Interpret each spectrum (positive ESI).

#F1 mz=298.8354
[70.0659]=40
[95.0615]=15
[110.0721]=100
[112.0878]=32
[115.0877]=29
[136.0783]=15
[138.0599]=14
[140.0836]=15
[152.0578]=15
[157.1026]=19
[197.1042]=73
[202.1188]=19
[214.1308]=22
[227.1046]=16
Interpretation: By mass alone: 95.0615 C5H7N2+, 70.0659 C4H8N+. Possible markers: 70.0659 (proline immonium). No confident formula. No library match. It comes off at 0.9 min.

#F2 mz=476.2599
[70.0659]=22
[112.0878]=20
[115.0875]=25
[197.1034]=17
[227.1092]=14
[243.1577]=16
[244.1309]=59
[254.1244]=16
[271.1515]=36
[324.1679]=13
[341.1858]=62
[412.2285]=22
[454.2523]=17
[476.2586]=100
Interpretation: By mass alone: 115.0875 C5H11N2O+, 70.0659 C4H8N+. Possible markers: 70.0659 (proline immonium). No confident formula. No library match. It comes off at 1.0 min.

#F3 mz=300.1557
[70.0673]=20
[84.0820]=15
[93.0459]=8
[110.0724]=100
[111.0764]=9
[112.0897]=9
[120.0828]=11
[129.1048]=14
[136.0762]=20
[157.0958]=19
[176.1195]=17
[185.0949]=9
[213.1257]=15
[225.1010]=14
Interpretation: Tentatively Ser-Pro-Pro, NC(CO)C(=O)N1CCCC1C(=O)N1CCCC1C(=O)O or a related isomer (C13H21N3O5, [M+H]+). Class: Polypeptides. It comes off at 1.0 min.
Ranked candidates for C13H21N3O5 [M+H]+: Ser-Pro-Pro, NC(CO)C(=O)N1CCCC1C(=O)N1CCCC1C(=O)O (0.61); not listed (0.39)
Annotated peaks: 225.1010: C11H15NO4+•; 213.1257: C10H17N2O3+ (loss of C3H5NO2); 176.1195: C10H14N3+; 136.0762: C8H10NO+; 110.0724: C5H8N3+; 93.0459: C5H5N2+; 84.0820: C5H10N+

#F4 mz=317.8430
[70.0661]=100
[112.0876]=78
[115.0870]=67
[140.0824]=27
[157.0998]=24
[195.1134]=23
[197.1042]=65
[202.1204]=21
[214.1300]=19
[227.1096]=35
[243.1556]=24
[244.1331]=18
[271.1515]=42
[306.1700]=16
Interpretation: By mass alone: 115.0870 C5H11N2O+, 70.0661 C4H8N+. Possible markers: 70.0661 (proline immonium). No confident formula. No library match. It comes off at 1.0 min.

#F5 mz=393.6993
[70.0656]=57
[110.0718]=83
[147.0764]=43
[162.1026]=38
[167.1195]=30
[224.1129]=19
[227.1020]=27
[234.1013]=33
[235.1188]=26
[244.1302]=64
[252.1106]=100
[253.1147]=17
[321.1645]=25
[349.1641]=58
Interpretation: By mass alone: 167.1195 C9H15N2O+, 147.0764 C5H11N2O3+, 70.0656 C4H8N+. Possible markers: 70.0656 (proline immonium). No confident formula. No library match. It comes off at 1.1 min.

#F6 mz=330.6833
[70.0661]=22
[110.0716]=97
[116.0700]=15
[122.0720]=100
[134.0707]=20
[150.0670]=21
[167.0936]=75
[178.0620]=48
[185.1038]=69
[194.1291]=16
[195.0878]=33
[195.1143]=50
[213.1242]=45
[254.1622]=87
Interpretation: By mass alone: 116.0700 C5H10NO2+, 70.0661 C4H8N+. Possible markers: 70.0661 (proline immonium). No confident formula. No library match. It comes off at 1.1 min.

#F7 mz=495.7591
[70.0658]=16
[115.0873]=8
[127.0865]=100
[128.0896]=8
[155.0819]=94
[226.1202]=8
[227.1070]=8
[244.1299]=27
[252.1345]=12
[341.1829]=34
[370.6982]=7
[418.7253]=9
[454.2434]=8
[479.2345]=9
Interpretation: By mass alone: 115.0873 C5H11N2O+, 70.0658 C4H8N+. Possible markers: 70.0658 (proline immonium). No confident formula. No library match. It comes off at 1.5 min.

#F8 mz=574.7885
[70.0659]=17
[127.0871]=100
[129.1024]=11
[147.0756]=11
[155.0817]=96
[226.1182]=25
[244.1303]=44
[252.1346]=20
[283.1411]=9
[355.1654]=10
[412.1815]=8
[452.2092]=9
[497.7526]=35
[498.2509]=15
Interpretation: By mass alone: 70.0659 C4H8N+. Possible markers: 70.0659 (proline immonium). No confident formula. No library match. It comes off at 1.5 min.

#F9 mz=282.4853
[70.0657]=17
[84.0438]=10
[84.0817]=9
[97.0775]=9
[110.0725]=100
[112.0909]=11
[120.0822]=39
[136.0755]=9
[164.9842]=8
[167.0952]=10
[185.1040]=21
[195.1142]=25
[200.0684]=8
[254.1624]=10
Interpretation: By mass alone: 70.0657 C4H8N+. Possible markers: 70.0657 (proline immonium). No confident formula. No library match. It comes off at 1.5 min.

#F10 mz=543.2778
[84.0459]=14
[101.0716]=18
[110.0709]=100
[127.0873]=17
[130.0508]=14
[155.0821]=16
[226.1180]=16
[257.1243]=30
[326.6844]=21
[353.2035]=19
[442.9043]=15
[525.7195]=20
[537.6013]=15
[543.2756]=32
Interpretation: By mass alone: 130.0508 C5H8NO3+, 101.0716 C4H9N2O+, 84.0459 C4H6NO+. No confident formula. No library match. It comes off at 1.6 min.

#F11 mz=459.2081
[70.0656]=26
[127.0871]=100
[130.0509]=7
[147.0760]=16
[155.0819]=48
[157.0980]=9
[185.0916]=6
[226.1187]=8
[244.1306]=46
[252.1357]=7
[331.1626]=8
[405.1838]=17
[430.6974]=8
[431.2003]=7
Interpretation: By mass alone: 147.0760 C5H11N2O3+, 130.0509 C5H8NO3+, 70.0656 C4H8N+. Possible markers: 70.0656 (proline immonium). Tentative formulas, best first: C23H31N4O4S+ (score 0.10, explains 90%). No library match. It comes off at 1.6 min.

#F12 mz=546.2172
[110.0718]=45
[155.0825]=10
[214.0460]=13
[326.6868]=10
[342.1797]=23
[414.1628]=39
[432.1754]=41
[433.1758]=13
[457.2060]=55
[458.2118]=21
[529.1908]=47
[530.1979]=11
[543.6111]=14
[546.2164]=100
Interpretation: Best ion formula, uncertain: C23H33N5NaO9+. Class: Polypeptides. This scan alone may not settle the call. It comes off at 1.7 min.
Annotated peaks: 546.2164: precursor; 530.1979: C23H31N4NaO9+•; 529.1908: C23H30N4NaO9+ (loss of NH3); 457.2060: C21H30N4NaO6+ (loss of C2H3NO3); 433.1758: C20H25N4O7+; 110.0718: C5H8N3+

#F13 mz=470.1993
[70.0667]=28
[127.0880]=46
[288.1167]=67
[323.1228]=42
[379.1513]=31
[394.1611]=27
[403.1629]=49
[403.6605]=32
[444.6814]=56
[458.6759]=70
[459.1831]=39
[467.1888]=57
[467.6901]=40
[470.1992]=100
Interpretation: By mass alone: 127.0880 C6H11N2O+, 70.0667 C4H8N+. Possible markers: 70.0667 (proline immonium). No confident formula. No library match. It comes off at 1.8 min.

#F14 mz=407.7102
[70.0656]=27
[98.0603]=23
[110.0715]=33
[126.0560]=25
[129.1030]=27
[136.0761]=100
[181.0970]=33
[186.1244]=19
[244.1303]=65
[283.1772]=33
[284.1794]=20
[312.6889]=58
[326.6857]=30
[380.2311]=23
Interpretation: By mass alone: 70.0656 C4H8N+. Possible markers: 70.0656 (proline immonium). No confident formula. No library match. It comes off at 1.8 min.

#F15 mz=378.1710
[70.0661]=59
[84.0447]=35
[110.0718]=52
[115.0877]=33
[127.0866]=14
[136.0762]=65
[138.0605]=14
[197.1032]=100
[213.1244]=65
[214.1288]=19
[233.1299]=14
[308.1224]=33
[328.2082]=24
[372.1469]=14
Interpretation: By mass alone: 115.0877 C5H11N2O+, 84.0447 C4H6NO+, 70.0661 C4H8N+. Possible markers: 84.0447 (glutamate or glutamine fragment), 70.0661 (proline immonium). No confident formula. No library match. It comes off at 2.1 min.

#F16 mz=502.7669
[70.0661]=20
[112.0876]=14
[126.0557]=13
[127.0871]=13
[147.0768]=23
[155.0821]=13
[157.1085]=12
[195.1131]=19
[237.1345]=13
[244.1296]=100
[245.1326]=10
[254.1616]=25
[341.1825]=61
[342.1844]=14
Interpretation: By mass alone: 147.0768 C5H11N2O3+, 70.0661 C4H8N+. Possible markers: 70.0661 (proline immonium). No confident formula. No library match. It comes off at 2.2 min.

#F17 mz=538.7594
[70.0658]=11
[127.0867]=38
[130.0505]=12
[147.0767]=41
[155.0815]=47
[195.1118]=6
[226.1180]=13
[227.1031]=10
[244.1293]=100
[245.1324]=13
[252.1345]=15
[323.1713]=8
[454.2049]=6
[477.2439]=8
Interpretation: By mass alone: 147.0767 C5H11N2O3+, 130.0505 C5H8NO3+, 70.0658 C4H8N+. No confident formula. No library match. It comes off at 2.2 min.

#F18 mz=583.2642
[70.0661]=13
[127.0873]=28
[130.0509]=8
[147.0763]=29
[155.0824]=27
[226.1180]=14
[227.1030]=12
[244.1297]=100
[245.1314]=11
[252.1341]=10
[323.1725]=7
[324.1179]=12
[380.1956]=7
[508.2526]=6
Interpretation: By mass alone: 147.0763 C5H11N2O3+, 130.0509 C5H8NO3+, 70.0661 C4H8N+. No confident formula. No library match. It comes off at 2.2 min.

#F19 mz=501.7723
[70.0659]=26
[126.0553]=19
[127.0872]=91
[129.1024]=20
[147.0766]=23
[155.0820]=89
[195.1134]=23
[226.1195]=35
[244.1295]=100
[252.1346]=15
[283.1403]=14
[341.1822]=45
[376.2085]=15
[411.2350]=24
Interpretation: By mass alone: 147.0766 C5H11N2O3+, 70.0659 C4H8N+. Possible markers: 70.0659 (proline immonium). No confident formula. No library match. It comes off at 2.2 min.

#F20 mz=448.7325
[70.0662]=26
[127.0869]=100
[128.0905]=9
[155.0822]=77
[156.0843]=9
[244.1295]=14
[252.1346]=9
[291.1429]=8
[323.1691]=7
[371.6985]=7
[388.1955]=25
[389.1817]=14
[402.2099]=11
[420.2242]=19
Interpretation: By mass alone: 70.0662 C4H8N+. Possible markers: 70.0662 (proline immonium). No confident formula. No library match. It comes off at 2.3 min.

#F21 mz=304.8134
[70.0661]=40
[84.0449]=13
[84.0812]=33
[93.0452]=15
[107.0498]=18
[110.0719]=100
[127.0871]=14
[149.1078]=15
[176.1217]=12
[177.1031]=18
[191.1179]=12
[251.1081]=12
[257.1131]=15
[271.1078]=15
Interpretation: By mass alone: 84.0812 C5H10N+, 84.0449 C4H6NO+, 70.0661 C4H8N+. Possible markers: 84.0812 (lysine or pipecolate immonium), 70.0661 (proline immonium). No confident formula. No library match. It comes off at 2.3 min.

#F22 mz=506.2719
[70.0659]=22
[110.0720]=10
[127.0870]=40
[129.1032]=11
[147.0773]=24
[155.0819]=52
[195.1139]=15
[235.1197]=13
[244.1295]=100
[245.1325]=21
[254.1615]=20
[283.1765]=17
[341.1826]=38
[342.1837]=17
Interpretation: By mass alone: 70.0659 C4H8N+. Possible markers: 70.0659 (proline immonium). No confident formula. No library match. It comes off at 2.3 min.

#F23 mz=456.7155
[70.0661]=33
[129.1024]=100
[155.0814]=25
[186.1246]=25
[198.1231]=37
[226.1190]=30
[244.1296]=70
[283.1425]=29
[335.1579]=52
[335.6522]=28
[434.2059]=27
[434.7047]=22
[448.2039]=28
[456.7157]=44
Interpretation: By mass alone: 70.0661 C4H8N+. Possible markers: 70.0661 (proline immonium). No confident formula. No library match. It comes off at 2.3 min.

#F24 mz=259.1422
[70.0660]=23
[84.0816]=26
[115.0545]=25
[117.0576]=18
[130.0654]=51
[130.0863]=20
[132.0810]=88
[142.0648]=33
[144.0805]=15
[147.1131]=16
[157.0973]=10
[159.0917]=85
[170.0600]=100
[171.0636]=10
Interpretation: By mass alone: 147.1131 C6H15N2O2+, 132.0810 C9H10N+, 84.0816 C5H10N+, 70.0660 C4H8N+. Possible markers: 84.0816 (lysine or pipecolate immonium), 70.0660 (proline immonium). No confident formula. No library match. It comes off at 2.3 min.

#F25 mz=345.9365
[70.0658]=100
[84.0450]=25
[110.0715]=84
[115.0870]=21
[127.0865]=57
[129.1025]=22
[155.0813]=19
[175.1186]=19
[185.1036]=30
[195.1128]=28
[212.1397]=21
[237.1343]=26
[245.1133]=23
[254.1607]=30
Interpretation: By mass alone: 115.0870 C5H11N2O+, 84.0450 C4H6NO+, 70.0658 C4H8N+. Possible markers: 84.0450 (glutamate or glutamine fragment), 70.0658 (proline immonium). No confident formula. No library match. It comes off at 2.4 min.

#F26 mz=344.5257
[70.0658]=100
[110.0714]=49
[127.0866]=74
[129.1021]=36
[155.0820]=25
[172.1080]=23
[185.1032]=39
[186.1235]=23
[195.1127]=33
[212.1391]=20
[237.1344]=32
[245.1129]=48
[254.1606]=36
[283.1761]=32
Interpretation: By mass alone: 70.0658 C4H8N+. Possible markers: 70.0658 (proline immonium). No confident formula. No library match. It comes off at 2.4 min.

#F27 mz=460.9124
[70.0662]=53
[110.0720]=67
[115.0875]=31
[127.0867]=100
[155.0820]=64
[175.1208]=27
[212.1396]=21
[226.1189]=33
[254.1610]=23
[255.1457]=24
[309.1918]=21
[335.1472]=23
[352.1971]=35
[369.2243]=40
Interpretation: By mass alone: 115.0875 C5H11N2O+, 70.0662 C4H8N+. Possible markers: 70.0662 (proline immonium). No confident formula. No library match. It comes off at 2.4 min.

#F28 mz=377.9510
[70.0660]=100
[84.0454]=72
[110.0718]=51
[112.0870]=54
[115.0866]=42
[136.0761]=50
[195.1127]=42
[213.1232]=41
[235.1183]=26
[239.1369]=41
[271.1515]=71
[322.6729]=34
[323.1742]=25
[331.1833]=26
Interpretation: By mass alone: 115.0866 C5H11N2O+, 84.0454 C4H6NO+, 70.0660 C4H8N+. Possible markers: 84.0454 (glutamate or glutamine fragment), 70.0660 (proline immonium). No confident formula. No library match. It comes off at 2.4 min.

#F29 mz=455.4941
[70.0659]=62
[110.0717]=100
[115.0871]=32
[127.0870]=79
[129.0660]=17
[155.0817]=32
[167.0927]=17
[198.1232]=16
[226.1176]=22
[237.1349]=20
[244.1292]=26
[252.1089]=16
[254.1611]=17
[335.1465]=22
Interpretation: By mass alone: 129.0660 C5H9N2O2+, 115.0871 C5H11N2O+, 70.0659 C4H8N+. Possible markers: 70.0659 (proline immonium). No confident formula. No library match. It comes off at 2.4 min.

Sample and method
Source: Homo sapiens
Mass spectrometer: maXis
Time: time point 8
Extract: methanol
Material: saliva
Project: SEED - Saliva Metabolomics
